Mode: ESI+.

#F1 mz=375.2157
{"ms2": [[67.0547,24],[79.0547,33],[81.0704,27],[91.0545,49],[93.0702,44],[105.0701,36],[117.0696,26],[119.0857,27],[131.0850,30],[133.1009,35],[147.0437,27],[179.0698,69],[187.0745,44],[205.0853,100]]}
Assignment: Ion C22H31O5+, likely [M+H]+ of C22H30O5; structure open. tR 8.0 min.
Structure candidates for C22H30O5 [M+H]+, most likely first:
  Cicaprost, CCC#CCC(C)C(O)C#CC1C(O)CC2CC(=CCOCC(=O)O)CC21 30%
  other 70%
Assigned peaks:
  67.0547: C5H7+
  79.0547: C6H7+
  81.0704: C6H9+
  91.0545: C7H7+
  93.0702: C7H9+
  105.0701: C8H9+
  117.0696: C9H9+
  119.0857: C9H11+
  131.0850: C10H11+
  133.1009: C10H13+
  147.0437: C9H7O2+
  179.0698: C10H11O3+ (loss of C12H20O2)
  187.0745: C12H11O2+ (loss of C10H20O3)
  205.0853: C12H13O3+ (loss of C10H18O2)

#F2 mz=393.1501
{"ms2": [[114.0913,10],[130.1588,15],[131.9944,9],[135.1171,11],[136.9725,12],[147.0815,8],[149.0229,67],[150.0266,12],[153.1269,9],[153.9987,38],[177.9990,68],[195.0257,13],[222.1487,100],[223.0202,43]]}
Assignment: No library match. Ranked ion formulas (unconfirmed): C16H29N2O5S2+ 0.31. Fragments with one fitting formula: 135.1171 C10H15+, 130.1588 C8H20N+, 114.0913 C6H12NO+. tR 8.5 min.

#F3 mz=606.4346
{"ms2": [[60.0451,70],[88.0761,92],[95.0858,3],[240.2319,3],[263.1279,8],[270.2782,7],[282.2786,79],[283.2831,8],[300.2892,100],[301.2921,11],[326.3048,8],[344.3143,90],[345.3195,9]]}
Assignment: Best ion formula, uncertain: C35H60NO7+. tR 8.4 min.
Assigned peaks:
  60.0451: C2H6NO+
  88.0761: C4H10NO+
  263.1279: C15H19O4+
  270.2782: C17H36NO+
  282.2786: C18H36NO+
  300.2892: C18H38NO2+
  326.3048: C20H40NO2+
  344.3143: C20H42NO3+

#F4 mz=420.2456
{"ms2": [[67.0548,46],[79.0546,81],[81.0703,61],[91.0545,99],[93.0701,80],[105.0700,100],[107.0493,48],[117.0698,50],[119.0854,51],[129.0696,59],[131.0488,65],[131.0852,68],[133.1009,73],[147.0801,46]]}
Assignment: Best ion formula, uncertain: C24H35O6+. The selected precursor is its M+1 isotope peak. tR 8.1 min.

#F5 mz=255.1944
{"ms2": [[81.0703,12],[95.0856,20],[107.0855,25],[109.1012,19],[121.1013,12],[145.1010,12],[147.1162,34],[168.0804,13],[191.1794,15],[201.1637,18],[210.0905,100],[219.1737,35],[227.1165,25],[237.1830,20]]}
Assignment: Composition C15H27O3+; not identified further. Some main peaks are unassigned, so the spectrum may be mixed. tR 8.3 min.

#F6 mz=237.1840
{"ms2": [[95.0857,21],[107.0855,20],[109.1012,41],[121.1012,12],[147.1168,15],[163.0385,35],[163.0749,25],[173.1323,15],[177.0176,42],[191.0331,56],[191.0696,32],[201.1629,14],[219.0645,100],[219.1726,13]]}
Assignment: Ion C15H25O2+, likely [M+H]+ of C15H24O2; structure open. Some main peaks are unassigned, so the spectrum may be mixed. tR 8.3 min.

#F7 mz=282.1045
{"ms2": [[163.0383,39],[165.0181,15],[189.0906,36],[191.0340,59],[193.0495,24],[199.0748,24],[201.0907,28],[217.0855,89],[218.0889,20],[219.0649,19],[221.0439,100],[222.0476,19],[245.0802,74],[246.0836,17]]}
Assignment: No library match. No confident formula. tR 8.1 min.

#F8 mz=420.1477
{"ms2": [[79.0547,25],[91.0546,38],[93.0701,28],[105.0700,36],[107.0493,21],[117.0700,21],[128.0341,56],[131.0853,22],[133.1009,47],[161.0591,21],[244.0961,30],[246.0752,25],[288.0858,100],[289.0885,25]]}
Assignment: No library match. Ranked ion formulas (unconfirmed): C17H26NO11+ 0.72. If right, neutral C17H22O11, [M+NH4]+. If C17H26NO11+: fragments: 288.0858 C15H14NO5+, 244.0961 C14H14NO3+, 161.0591 C10H9O2+, 133.1009 C10H13+, 131.0853 C10H11+, 117.0700 C9H9+, 107.0493 C7H7O+, 105.0700 C8H9+, 93.0701 C7H9+, 91.0546 C7H7+, 79.0547 C6H7+. tR 8.3 min.

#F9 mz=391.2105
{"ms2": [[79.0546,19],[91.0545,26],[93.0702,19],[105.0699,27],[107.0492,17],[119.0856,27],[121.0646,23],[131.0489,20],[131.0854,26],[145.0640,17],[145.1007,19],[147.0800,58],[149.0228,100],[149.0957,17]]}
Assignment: Ion C22H31O6+, likely [M+H]+ of C22H30O6; structure open. tR 8.1 min.
Structure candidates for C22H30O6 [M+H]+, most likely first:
  denticulatolide, C=C1C(=O)OC2C=C(C)CCC(OC(C)=O)C3(C)CCC(OO3)C(C)=CCC12 31%
  other 69%
Assigned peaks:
  79.0546: C6H7+
  91.0545: C7H7+
  93.0702: C7H9+
  105.0699: C8H9+
  107.0492: C7H7O+
  119.0856: C9H11+
  121.0646: C8H9O+
  131.0489: C9H7O+
  131.0854: C10H11+
  145.0640: C10H9O+
  145.1007: C11H13+
  147.0800: C10H11O+
  149.0228: C8H5O3+
  149.0957: C10H13O+

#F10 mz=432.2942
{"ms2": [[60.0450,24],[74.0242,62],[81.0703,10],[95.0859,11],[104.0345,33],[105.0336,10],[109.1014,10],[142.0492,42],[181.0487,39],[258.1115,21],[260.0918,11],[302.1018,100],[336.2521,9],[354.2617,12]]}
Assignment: Best ion formula, uncertain: C22H42NO7+. tR 8.3 min.
Assigned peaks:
  60.0450: C2H6NO+
  74.0242: C2H4NO2+
  81.0703: C6H9+
  95.0859: C7H11+
  104.0345: C3H6NO3+
  105.0336: C7H5O+
  109.1014: C8H13+
  142.0492: C6H8NO3+
  181.0487: C9H9O4+
  336.2521: C20H34NO3+ (loss of C2H8O4)

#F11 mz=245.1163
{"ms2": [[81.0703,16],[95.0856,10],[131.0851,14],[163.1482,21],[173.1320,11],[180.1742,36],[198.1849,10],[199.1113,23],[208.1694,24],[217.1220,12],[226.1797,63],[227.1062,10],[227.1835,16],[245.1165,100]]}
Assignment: Composition C15H17O3+; not identified further. tR 8.4 min.

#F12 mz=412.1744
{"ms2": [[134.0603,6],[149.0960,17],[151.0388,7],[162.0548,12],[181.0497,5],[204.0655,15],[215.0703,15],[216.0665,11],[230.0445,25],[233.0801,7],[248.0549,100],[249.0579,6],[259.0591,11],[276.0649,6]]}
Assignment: Ion C23H26NO6+, likely [M+H]+ of C23H25NO6; structure open. tR 8.5 min.
Assigned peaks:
  134.0603: C8H8NO+
  149.0960: C10H13O+
  151.0388: C8H7O3+
  162.0548: C9H8NO2+
  181.0497: C9H9O4+
  204.0655: C11H10NO3+
  215.0703: C13H11O3+ (loss of C10H15NO3)
  230.0445: C12H8NO4+ (loss of C11H18O2)
  233.0801: C13H13O4+ (loss of C10H13NO2)
  248.0549: C12H10NO5+ (loss of C11H16O)
  259.0591: C14H11O5+ (loss of C9H15NO)

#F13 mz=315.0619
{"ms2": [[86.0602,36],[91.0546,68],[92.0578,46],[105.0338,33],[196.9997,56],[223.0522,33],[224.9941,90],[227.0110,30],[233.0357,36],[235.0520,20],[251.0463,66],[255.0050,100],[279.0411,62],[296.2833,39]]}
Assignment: Best ion formula, uncertain: C14H16ClO6+. tR 8.2 min.
Structure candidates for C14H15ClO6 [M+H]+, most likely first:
  CC(O)CC(O)Cc1cc2c(Cl)c(O)cc(O)c2c(=O)o1 21%
  CC(O)CC(O)Cc1cc2cc(O)c(Cl)c(O)c2c(=O)o1 (in silico) 3%
  other 76%
Assigned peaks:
  91.0546: C7H7+
  105.0338: C7H5O+
  196.9997: C9H6ClO3+ (loss of C5H10O3)
  223.0522: C12H12ClO2+ (loss of C2H4O4)
  224.9941: C10H6ClO4+ (loss of C4H10O2)
  227.0110: C10H8ClO4+ (loss of C4H8O2)
  233.0357: C13H10ClO2+ (loss of CH6O4)
  235.0520: C13H12ClO2+ (loss of CH4O4)
  251.0463: C13H12ClO3+ (loss of CH2O2 + H2O)
  255.0050: C11H8ClO5+ (loss of C3H8O)
  279.0411: C14H12ClO4+ (loss of 2 H2O)

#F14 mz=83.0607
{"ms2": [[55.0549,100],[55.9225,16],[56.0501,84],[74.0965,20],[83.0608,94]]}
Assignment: Ion C4H7N2+, likely [M+H]+ of C4H6N2; structure open. tR 8.6 min.

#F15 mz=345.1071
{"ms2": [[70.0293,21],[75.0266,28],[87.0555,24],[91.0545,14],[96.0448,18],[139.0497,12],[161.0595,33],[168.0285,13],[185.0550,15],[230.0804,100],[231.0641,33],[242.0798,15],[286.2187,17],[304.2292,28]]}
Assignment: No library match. Ranked ion formulas (unconfirmed): C17H17N2O6+ 0.59. If right, neutral C17H16N2O6, [M+H]+. If C17H17N2O6+: main product ions: 242.0798 C14H12NO3+, 231.0641 C13H11O4+, 230.0804 C13H12NO3+, 185.0550 C7H9N2O4+, 168.0285 C7H6NO4+, 161.0595 C10H9O2+, 139.0497 C6H7N2O2+, 96.0448 C5H6NO+, 91.0545 C7H7+, 87.0555 C3H7N2O+, 70.0293 C3H4NO+. tR 8.2 min.

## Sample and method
The study covers: Bacteria, Fungi
Instrument: Q Exactive Plus
Preparation in this study: Swabs preserved in 50% ethanol; HPLC-MS/MS on Q Exactive, XBridge BEH Shield RP18 column, water/acetonitrile with 0.1% formic acid, positive mode, HCD MS2; Compound Discoverer processing.
Sample: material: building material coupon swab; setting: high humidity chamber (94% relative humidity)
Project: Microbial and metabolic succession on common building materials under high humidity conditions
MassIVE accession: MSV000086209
